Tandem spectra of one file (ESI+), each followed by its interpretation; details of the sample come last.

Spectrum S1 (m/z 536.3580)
86.0966 [45] (C5H12N+);
104.1071 [1000] (C5H14NO+);
132.1020 [225] (C6H14NO2+);
155.0704 [48] (C8H11O3+);
178.1075 [62] (C7H16NO4+);
187.0966 [129] (C9H15O4+);
359.1703 [35];
536.3586 [689] (precursor)
Assignment: Likely LDGCC 20:5, CCC=CCC=CCC=CCC=CCC=CCCCC(=O)OCC(O)COC(OCC[N+](C)(C)C)C(=O)[O-] or a close isomer (C30H49NO7, [M+H]+). This scan alone may not settle the call. Eluted at 570 s.
Possible structures for C30H49NO7 [M+H]+ (probability): LDGCC 20:5, CCC=CCC=CCC=CCC=CCC=CCCCC(=O)OCC(O)COC(OCC[N+](C)(C)C)C(=O)[O-] (0.23); not listed (0.77)

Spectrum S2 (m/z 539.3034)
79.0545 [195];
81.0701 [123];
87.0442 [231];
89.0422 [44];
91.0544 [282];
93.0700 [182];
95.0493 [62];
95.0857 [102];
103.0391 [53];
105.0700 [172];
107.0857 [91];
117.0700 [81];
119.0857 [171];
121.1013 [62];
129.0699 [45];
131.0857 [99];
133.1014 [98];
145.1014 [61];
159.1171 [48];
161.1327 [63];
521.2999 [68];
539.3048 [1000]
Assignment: Low-mass fragments fit 161.1327 C12H17+, 159.1171 C12H15+, 131.0857 C10H11+, 129.0699 C10H9+, 121.1013 C9H13+, 119.0857 C9H11+, 117.0700 C9H9+, 107.0857 C8H11+, 105.0700 C8H9+, 103.0391 C4H7O3+, 95.0857 C7H11+, 95.0493 C6H7O+, 93.0700 C7H9+, 91.0544 C7H7+, 87.0442 C4H7O2+, 81.0701 C6H9+, 79.0545 C6H7+. Eluted at 570 s.

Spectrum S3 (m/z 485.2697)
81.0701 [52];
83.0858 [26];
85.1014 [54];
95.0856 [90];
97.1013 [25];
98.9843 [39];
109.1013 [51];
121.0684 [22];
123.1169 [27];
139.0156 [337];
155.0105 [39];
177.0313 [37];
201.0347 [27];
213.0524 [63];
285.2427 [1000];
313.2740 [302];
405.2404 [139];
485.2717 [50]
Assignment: Low-mass fragments fit 109.1013 C8H13+, 95.0856 C7H11+, 85.1014 C6H13+, 81.0701 C6H9+. Eluted at 571 s.

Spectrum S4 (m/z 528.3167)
79.0545 [267] (C6H7+);
81.0701 [320] (C6H9+);
91.0543 [345] (C7H7+);
93.0700 [374] (C7H9+);
95.0856 [323] (C7H11+);
105.0700 [418] (C8H9+);
107.0856 [272] (C8H11+);
117.0700 [270] (C9H9+);
119.0857 [446] (C9H11+);
121.1013 [319] (C9H13+);
131.0857 [514] (C10H11+);
133.1013 [479];
145.1013 [484];
147.1170 [270] (C11H15+);
159.1171 [403] (C12H15+);
169.1013 [242] (C13H13+);
173.1327 [467] (C13H17+);
213.1640 [276] (C16H21+);
215.1797 [1000] (C16H23+);
229.1953 [359] (C17H25+);
239.1797 [485] (C18H23+);
257.1902 [418] (C18H25O+)
Assignment: Ion formula probably C27H46NO9+. Eluted at 571 s.

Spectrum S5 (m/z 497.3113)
81.0701 [162] (C6H9+);
83.0494 [117] (C5H7O+);
93.0700 [166] (C7H9+);
95.0493 [195] (C6H7O+);
95.0857 [93] (C7H11+);
105.0701 [80] (C8H9+);
107.0857 [176] (C8H11+);
109.0649 [129] (C7H9O+);
109.1014 [1000] (C8H13+);
121.1013 [113] (C9H13+);
123.1169 [106] (C9H15+);
127.0755 [75] (C7H11O2+);
135.0806 [102] (C9H11O+);
145.1013 [99];
151.1120 [103] (C10H15O+);
155.0705 [136] (C8H11O3+);
159.1171 [88] (C12H15+);
193.1590 [125] (C13H21O+);
205.1226 [80] (C13H17O2+);
229.1227 [77] (C15H17O2+);
236.1498 [86];
285.1860 [72]
Assignment: C27H45O8+; most likely C27H44O8 as [M+H]+. No structure assigned. Eluted at 572 s.

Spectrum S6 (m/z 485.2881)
81.0702 [61] (C6H9+);
83.0857 [41] (C6H11+);
85.1014 [59] (C6H13+);
95.0857 [95] (C7H11+);
97.1014 [26];
98.9843 [59] (H4O4P+);
109.1013 [59] (C8H13+);
123.1169 [25];
131.0856 [20];
139.0155 [38];
155.0106 [124] (C3H8O5P+);
173.0211 [20];
285.2428 [107] (C17H33O3+);
313.2741 [1000] (C19H37O3+);
449.2657 [53] (C22H42O7P+ (2 H2O lost))
Assignment: Tentatively the lipid LPG 16:0 (C22H45O9P, [M+H]+). Eluted at 574 s.

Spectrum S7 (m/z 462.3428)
81.0700 [39] (C6H9+);
86.0966 [32];
93.0700 [22];
95.0493 [22];
95.0856 [41] (C7H11+);
104.1071 [944] (C5H14NO+);
105.0700 [20];
107.0856 [35];
109.0648 [23];
109.1015 [27];
119.0858 [33];
121.1014 [29];
132.1021 [200] (C6H14NO2+);
133.1013 [31];
135.0807 [25];
145.1013 [23];
149.0964 [23];
157.1012 [23];
159.1170 [29];
171.1165 [21];
427.2556 [22];
462.3430 [1000] (precursor)
Assignment: [M+H]+ of C24H47NO7; a weak lead is LDGCC 14:0, CCCCCCCCCCCCCC(=O)OCC(O)COC(OCC[N+](C)(C)C)C(=O)[O-] or something close to it. Eluted at 575 s.
Possible structures for C24H47NO7 [M+H]+ (probability): LDGCC 14:0, CCCCCCCCCCCCCC(=O)OCC(O)COC(OCC[N+](C)(C)C)C(=O)[O-] (0.44); not listed (0.56)

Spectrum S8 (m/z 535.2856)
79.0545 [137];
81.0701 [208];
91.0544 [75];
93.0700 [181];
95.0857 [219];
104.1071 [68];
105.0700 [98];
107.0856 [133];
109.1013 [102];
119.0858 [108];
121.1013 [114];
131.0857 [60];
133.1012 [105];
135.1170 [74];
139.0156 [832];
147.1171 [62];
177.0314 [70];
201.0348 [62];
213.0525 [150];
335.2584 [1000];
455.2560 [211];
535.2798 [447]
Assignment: Low-mass fragments fit 147.1171 C11H15+, 135.1170 C10H15+, 131.0857 C10H11+, 121.1013 C9H13+, 119.0858 C9H11+, 109.1013 C8H13+, 107.0856 C8H11+, 105.0700 C8H9+, 104.1071 C5H14NO+, 95.0857 C7H11+, 93.0700 C7H9+, 91.0544 C7H7+, 81.0701 C6H9+, 79.0545 C6H7+. Tentative formulas, best first: C26H48O7PS+, score 0.09. Eluted at 575 s.

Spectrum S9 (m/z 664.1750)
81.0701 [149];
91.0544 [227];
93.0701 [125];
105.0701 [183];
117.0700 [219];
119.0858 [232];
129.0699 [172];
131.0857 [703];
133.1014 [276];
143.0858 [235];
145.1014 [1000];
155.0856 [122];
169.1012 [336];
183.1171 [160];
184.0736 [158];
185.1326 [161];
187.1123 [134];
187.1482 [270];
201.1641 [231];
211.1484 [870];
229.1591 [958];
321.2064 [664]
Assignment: Low-mass fragments fit 169.1012 C13H13+, 155.0856 C12H11+, 143.0858 C11H11+, 131.0857 C10H11+, 129.0699 C10H9+, 119.0858 C9H11+, 117.0700 C9H9+, 105.0701 C8H9+, 93.0701 C7H9+, 91.0544 C7H7+, 81.0701 C6H9+. Eluted at 575 s.

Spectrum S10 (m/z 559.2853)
79.0545 [176] (C6H7+);
81.0701 [136] (C6H9+);
91.0543 [208] (C7H7+);
93.0700 [197] (C7H9+);
95.0856 [129] (C7H11+);
98.9842 [67] (H4O4P+);
105.0700 [140] (C8H9+);
107.0856 [104] (C8H11+);
117.0700 [120] (C9H9+);
119.0857 [141] (C9H11+);
121.0684 [56] (C5H13OS+);
121.1013 [73] (C9H13+);
129.0548 [76] (C6H9O3+);
131.0856 [165] (C10H11+);
133.1013 [87];
139.0156 [1000] (C3H8O4P+);
145.1013 [99];
159.1170 [73] (C12H15+);
195.0418 [164] (C6H12O5P+);
201.0345 [57];
213.0524 [154] (C6H14O6P+);
359.2585 [301] (C23H35O3+)
Assignment: Ion formula probably C28H48O7PS+. Eluted at 576 s.

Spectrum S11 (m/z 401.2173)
81.0703 [590] (C6H9+);
85.0650 [530] (C5H9O+);
93.0700 [758] (C7H9+);
95.0495 [568] (C6H7O+);
95.0857 [761] (C7H11+);
105.0699 [580] (C8H9+);
107.0857 [1000] (C8H11+);
109.0651 [562] (C7H9O+);
109.1015 [686] (C8H13+);
111.0442 [807] (C6H7O2+);
119.0858 [905] (C9H11+);
121.1012 [800] (C9H13+);
131.0857 [645] (C10H11+);
133.1015 [815];
135.0807 [645] (C9H11O+);
145.1015 [789];
147.1171 [509] (C11H15+);
159.1172 [559] (C12H15+);
171.1170 [535] (C13H15+);
173.0964 [643] (C12H13O+);
201.1122 [888] (C10H17O4+);
383.2211 [661]
Assignment: Ion formula probably C20H33O8+. Eluted at 581 s.

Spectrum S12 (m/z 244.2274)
81.0702 [85] (C6H9+);
83.0858 [74] (C6H11+);
85.1014 [142] (C6H13+);
95.0857 [281] (C7H11+);
97.1014 [42] (C7H13+);
109.1014 [182] (C8H13+);
123.1169 [44] (C9H15+);
165.1645 [24];
183.1745 [105] (C12H23O+ (C2H7NO lost));
226.1805 [34];
226.2170 [234] (C14H28NO+ (H2O lost));
227.2009 [1000] (C14H27O2+ (NH3 lost));
244.2275 [981] (precursor)
Assignment: [M+H]+ of C14H29NO2; a weak lead is N-lauroylethanolamine, CCCCCCCCCCCC(=O)NCCO or something close to it. Eluted at 582 s.
Possible structures for C14H29NO2 [M+H]+ (probability): N-lauroylethanolamine, CCCCCCCCCCCC(=O)NCCO (0.52); N-(3-hydroxypropyl)undecanamide, CCCCCCCCCCC(=O)NCCCO (0.11); 2-aminoethyl dodecanoate, CCCCCCCCCCCC(=O)OCCN (0.05); not listed (0.32)

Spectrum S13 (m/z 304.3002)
91.0543 [438] (C7H7+);
212.2375 [266] (C14H30N+ (C7H8 lost));
304.3001 [1000] (precursor)
Assignment: Benzododecinium, CCCCCCCCCCCC[N+](C)(C)Cc1ccccc1 or a close isomer (C21H38N, [M]+). Eluted at 582 s.
Possible structures for C21H38N [M]+ (probability): Benzododecinium, CCCCCCCCCCCC[N+](C)(C)Cc1ccccc1 (0.97); not listed (0.03)

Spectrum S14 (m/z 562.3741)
79.0546 [26];
81.0701 [34];
86.0967 [38];
91.0545 [34];
93.0699 [47] (C7H9+);
95.0492 [28];
95.0855 [36];
97.0650 [26];
104.1071 [1000] (C5H14NO+);
105.0700 [32];
107.0857 [40] (C8H11+);
109.0651 [36];
109.1012 [35];
119.0858 [47] (C9H11+);
131.0855 [30];
132.1021 [205] (C6H14NO2+);
133.1012 [36];
145.1013 [33];
159.1173 [26];
178.1075 [50] (C7H16NO4+);
192.1229 [25];
562.3745 [835] (precursor)
Assignment: [M+H]+ of C32H51NO7; a weak lead is LDGCC 22:6, CCC=CCC=CCC=CCC=CCC=CCC=CCCC(=O)OCC(O)COC(OCC[N+](C)(C)C)C(=O)[O-] or something close to it. Eluted at 584 s.
Possible structures for C32H51NO7 [M+H]+ (probability): LDGCC 22:6, CCC=CCC=CCC=CCC=CCC=CCC=CCCC(=O)OCC(O)COC(OCC[N+](C)(C)C)C(=O)[O-] (0.64); CCC=CCC=CCC=CCC=CCC=CCC=CCCC(=O)OC(CO)COC(OCC[N+](C)(C)C)C(=O)[O-] (in silico) (0.03); not listed (0.33)

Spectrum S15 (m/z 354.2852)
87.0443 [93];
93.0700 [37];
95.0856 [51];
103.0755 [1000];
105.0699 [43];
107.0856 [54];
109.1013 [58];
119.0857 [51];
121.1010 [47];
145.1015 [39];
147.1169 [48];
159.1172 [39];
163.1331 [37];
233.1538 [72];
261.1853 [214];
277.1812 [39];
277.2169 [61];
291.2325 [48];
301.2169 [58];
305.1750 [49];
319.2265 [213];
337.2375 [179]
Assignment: Low-mass fragments fit 119.0857 C9H11+, 109.1013 C8H13+, 107.0856 C8H11+, 103.0755 C5H11O2+, 95.0856 C7H11+, 87.0443 C4H7O2+. Eluted at 587 s.

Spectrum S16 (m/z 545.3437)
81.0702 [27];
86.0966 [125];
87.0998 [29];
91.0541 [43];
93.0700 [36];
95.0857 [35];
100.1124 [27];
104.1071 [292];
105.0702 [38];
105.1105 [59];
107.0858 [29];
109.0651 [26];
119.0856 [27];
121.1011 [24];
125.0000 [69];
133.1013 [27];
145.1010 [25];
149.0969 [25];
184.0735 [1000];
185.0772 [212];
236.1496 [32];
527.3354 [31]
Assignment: Likely the lipid LPC 20:4 (C28H50NO7P, [M+H]+). What was isolated is the M+1 isotope of that ion. Eluted at 588 s.

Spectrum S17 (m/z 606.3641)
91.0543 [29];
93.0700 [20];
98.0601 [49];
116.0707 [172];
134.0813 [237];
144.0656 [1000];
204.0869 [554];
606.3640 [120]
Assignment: Low-mass fragments fit 144.0656 C6H10NO3+, 134.0813 C5H12NO3+, 116.0707 C5H10NO2+. Tentative formulas, best first: C33H52NO9+, score 0.87. Eluted at 589 s.

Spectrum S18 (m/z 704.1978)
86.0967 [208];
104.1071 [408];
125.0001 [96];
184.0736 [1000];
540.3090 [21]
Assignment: Low-mass fragments fit 104.1071 C5H14NO+, 86.0967 C5H12N+. Eluted at 589 s.

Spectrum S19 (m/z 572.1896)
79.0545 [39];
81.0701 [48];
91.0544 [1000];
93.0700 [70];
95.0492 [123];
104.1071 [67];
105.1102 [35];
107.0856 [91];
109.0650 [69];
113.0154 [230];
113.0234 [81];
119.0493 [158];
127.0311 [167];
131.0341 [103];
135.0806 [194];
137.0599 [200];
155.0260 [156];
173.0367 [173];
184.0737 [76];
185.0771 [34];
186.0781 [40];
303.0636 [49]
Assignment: Low-mass fragments fit 137.0599 C8H9O2+, 135.0806 C9H11O+, 131.0341 C5H7O4+, 113.0234 C5H5O3+, 109.0650 C7H9O+, 107.0856 C8H11+, 104.1071 C5H14NO+, 95.0492 C6H7O+, 93.0700 C7H9+, 91.0544 C7H7+. Tentative formulas, best first: C25H35NO12P+, score 0.33. Eluted at 590 s.

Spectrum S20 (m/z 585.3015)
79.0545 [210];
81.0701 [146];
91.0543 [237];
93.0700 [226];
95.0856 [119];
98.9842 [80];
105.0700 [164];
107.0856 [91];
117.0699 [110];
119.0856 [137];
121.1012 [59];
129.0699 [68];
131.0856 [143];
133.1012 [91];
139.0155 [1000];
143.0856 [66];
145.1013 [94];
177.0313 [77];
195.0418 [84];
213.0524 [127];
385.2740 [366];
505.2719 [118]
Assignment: Low-mass fragments fit 143.0856 C11H11+, 131.0856 C10H11+, 129.0699 C10H9+, 121.1012 C9H13+, 119.0856 C9H11+, 117.0699 C9H9+, 107.0856 C8H11+, 105.0700 C8H9+, 95.0856 C7H11+, 93.0700 C7H9+, 91.0543 C7H7+, 81.0701 C6H9+, 79.0545 C6H7+. Eluted at 590 s.

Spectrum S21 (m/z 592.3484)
81.0700 [79] (C6H9+);
91.0543 [83] (C7H7+);
93.0701 [82] (C7H9+);
95.0857 [83] (C7H11+);
98.0601 [78] (C5H8NO+);
102.0552 [71] (C4H8NO2+);
104.1071 [282] (C5H14NO+);
105.0702 [67] (C8H9+);
107.0856 [75] (C8H11+);
116.0707 [190] (C5H10NO2+);
119.0858 [91] (C9H11+);
121.1014 [70] (C9H13+);
130.0500 [644] (C5H8NO3+);
133.1012 [72];
134.0813 [636] (C5H12NO3+);
144.0657 [1000] (C6H10NO3+);
145.1012 [82];
162.0760 [84] (C6H12NO4+);
190.0711 [749] (C7H12NO5+);
282.1190 [74] (C10H20NO8+);
533.2549 [103];
592.3491 [558] (precursor)
Assignment: Ion formula probably C32H50NO9+. This scan alone may not settle the call. Eluted at 591 s.

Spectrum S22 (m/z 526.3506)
83.0858 [20];
86.0966 [180] (C5H12N+);
104.1071 [952] (C5H14NO+);
124.9999 [79] (C2H6O4P+);
184.0735 [1000] (C5H15NO4P+);
271.0735 [21];
476.3142 [83] (C24H47NO6P+ (CH6O2 lost));
508.3422 [20];
526.3511 [265] (precursor)
Assignment: Tentatively the lipid LPC 17:0;O (C25H52NO8P, [M+H]+). Eluted at 591 s.

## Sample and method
Source given for the study: Ocean Environmental Samples
Acquired on: Q Exactive
Run details: method: Q Exactive
Study: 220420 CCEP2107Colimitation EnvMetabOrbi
